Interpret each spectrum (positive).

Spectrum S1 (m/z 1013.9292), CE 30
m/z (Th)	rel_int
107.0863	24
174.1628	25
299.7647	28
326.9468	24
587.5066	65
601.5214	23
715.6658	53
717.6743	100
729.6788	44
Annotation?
Ion formula probably C65H122NO6+. What was isolated is the M+1 isotope of that ion. It comes off at 21.8 min.

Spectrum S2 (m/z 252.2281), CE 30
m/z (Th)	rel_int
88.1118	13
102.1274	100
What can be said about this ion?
Low-mass fragments fit 102.1274 C6H16N+, 88.1118 C5H14N+. It comes off at 21.5 min.

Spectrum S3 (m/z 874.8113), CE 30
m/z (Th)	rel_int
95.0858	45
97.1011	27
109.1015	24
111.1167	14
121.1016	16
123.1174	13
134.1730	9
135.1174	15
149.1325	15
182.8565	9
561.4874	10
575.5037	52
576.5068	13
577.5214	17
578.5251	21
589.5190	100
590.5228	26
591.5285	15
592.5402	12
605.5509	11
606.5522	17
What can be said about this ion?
Low-mass fragments fit 149.1325 C11H17+, 111.1167 C8H15+, 97.1011 C7H13+, 95.0858 C7H11+. The spectrum may be mixed. It comes off at 21.3 min.

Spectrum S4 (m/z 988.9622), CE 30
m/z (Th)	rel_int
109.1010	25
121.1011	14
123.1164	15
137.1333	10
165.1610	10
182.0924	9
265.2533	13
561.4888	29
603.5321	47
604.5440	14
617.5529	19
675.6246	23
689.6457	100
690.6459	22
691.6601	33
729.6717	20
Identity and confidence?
Low-mass fragments fit 123.1164 C9H15+, 121.1011 C9H13+, 109.1010 C8H13+. The spectrum may be mixed. It comes off at 21.7 min.

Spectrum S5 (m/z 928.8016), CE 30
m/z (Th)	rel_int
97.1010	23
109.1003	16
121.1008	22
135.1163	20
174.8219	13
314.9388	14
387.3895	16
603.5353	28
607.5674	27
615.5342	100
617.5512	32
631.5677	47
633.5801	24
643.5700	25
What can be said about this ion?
Low-mass fragments fit 135.1163 C10H15+, 121.1008 C9H13+, 97.1010 C7H13+. It comes off at 21.3 min.

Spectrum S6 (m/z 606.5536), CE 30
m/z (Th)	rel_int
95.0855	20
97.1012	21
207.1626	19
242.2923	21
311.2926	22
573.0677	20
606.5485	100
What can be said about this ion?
Ion formula probably C39H73O4+. What was isolated is the M+1 isotope of that ion. It comes off at 21.3 min.

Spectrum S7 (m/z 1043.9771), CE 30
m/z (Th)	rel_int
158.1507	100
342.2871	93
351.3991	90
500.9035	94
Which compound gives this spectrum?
Ion formula probably C67H128NO6+. What was isolated is the M+1 isotope of that ion. It comes off at 21.7 min.

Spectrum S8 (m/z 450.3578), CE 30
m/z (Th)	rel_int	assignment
59.0007	33
60.0808	81	C3H10N+
88.1122	100	C5H14N+
Best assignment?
Composition C27H48NO4+; not identified further. A better scan would help confirm this. The spectrum may be mixed. It comes off at 21.6 min.

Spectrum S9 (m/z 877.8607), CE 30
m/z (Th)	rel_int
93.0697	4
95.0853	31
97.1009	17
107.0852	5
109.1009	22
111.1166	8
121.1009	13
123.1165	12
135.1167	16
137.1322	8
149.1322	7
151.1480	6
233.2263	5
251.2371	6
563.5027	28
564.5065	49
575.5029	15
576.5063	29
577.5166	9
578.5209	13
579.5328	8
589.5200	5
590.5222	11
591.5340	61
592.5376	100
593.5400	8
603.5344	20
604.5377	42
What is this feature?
Low-mass fragments fit 151.1480 C11H19+, 149.1322 C11H17+, 137.1322 C10H17+, 135.1167 C10H15+, 123.1165 C9H15+, 121.1009 C9H13+, 111.1166 C8H15+, 109.1009 C8H13+, 97.1009 C7H13+, 95.0853 C7H11+. It comes off at 21.2 min.

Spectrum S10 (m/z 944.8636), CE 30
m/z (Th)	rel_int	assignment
109.1012	20	C8H13+
288.1083	23
371.5019	23
631.5662	100	C41H75O4+
Annotation?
Likely formula C60H110O6 ([M+NH4]+, ion C60H114NO6+). Likely class: Glycerolipids. The spectrum may be mixed. It comes off at 21.7 min.

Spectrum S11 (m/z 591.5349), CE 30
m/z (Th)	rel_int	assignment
81.0701	28	C6H9+
83.0851	30	C6H11+
95.0852	29	C7H11+
97.1014	27	C7H13+
123.1171	18	C9H15+
175.8096	17
177.8927	16
242.0214	16
293.7928	16
386.7818	19
498.1534	16
591.5312	100	precursor
Annotation?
Ion formula probably C38H71O4+. It comes off at 21.3 min.

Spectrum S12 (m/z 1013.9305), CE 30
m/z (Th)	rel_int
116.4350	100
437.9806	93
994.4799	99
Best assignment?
Ion formula probably C65H122NO6+. What was isolated is the M+1 isotope of that ion. It comes off at 21.6 min.

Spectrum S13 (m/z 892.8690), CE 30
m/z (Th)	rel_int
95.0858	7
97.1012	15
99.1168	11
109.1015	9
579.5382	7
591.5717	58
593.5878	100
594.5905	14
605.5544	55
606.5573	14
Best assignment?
Composition C57H114NO5+; not identified further. It comes off at 21.8 min.

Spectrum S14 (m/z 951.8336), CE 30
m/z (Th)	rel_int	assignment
589.5207	4
633.5875	3
647.5946	5
655.5616	5	C41H76NaO4+
951.8343	100	precursor
What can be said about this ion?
Ion formula probably C60H112NaO6+. It comes off at 21.6 min.

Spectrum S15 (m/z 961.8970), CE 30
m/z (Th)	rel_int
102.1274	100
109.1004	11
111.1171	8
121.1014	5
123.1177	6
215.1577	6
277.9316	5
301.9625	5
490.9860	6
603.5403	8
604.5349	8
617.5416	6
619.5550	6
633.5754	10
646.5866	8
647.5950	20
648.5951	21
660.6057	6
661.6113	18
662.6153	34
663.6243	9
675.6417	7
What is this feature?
Composition C61H118NO6+; not identified further. Likely class: Glycerolipids. What was isolated is the M+1 isotope of that ion. It comes off at 21.6 min.

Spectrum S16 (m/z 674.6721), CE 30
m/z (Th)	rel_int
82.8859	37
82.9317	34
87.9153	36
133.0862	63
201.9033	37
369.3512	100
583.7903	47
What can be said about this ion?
Likely inorganic or metal-containing ion. It comes off at 21.5 min.

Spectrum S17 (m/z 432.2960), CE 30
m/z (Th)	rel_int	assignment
82.9708	43
88.1119	84	C5H14N+
102.1275	100	C6H16N+
119.0851	64	C9H11+
155.0607	45
181.9949	66
214.0219	43
Which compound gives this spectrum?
Ion formula probably C22H42NO7+. A better scan would help confirm this. It comes off at 21.2 min.

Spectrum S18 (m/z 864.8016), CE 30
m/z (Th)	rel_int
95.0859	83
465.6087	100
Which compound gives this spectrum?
Composition C54H106NO6+; not identified further. A better scan would help confirm this. Some main peaks are unassigned, so the spectrum may be mixed. It comes off at 21.8 min.

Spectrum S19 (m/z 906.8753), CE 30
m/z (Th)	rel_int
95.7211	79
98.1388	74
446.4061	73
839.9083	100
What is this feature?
Ion formula probably C58H114NO5+. What was isolated is the M+2 isotope of that ion. It comes off at 21.8 min.

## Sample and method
Mass spectrometer: Thermo Orbitrap ID-X Tribrid
Study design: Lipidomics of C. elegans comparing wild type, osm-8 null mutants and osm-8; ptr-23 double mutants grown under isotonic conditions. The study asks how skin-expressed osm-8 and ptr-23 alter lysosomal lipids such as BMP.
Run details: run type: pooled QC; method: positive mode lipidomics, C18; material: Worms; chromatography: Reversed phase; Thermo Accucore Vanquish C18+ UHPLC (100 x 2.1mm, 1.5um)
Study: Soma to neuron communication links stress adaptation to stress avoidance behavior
